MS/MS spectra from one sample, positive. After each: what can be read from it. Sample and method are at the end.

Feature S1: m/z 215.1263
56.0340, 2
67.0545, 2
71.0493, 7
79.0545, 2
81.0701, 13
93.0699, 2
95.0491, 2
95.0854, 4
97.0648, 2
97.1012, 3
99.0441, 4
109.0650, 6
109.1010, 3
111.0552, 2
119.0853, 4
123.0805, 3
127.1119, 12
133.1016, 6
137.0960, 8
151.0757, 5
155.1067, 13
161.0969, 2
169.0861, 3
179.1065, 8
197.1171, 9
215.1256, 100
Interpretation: Ion C9H20NaO4+, likely [M+Na]+ of C9H20O4; structure open. This ion alone may not settle the call. Retention 120 s.

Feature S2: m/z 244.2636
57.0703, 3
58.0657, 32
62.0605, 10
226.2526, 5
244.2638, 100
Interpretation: Ion C15H34NO+, likely [M+H]+ of C15H33NO; structure open. Retention 298 s.

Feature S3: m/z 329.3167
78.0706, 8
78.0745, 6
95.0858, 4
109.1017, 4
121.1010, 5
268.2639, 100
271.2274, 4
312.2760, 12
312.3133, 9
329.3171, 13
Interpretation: Best ion formula, uncertain: C19H41N2O2+. Retention 326 s.
Possible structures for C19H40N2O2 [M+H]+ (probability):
  N,N-dimethyl-3-(tetradecanoylamino)propan-1-amine oxide, CCCCCCCCCCCCCC(=O)NCCC[N+](C)(C)[O-]: 0.46
  6-(2-hydroxyethylamino)-N-undecylhexanamide, CCCCCCCCCCCNC(=O)CCCCCNCCO: 0.03
  something else: 0.51

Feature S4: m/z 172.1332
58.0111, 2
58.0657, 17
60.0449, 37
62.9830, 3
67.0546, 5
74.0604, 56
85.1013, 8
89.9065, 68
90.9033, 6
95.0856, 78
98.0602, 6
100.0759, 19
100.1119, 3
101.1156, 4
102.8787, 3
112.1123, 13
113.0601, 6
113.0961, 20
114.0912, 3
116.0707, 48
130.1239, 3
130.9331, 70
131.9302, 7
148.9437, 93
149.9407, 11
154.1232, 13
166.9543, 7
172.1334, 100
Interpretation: The ion is C9H18NO2+. Retention 613 s.

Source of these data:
Organism: Homo sapiens
MS platform: Q Exactive
Material: skin swab
Data set: Pharm vs Control Skin study
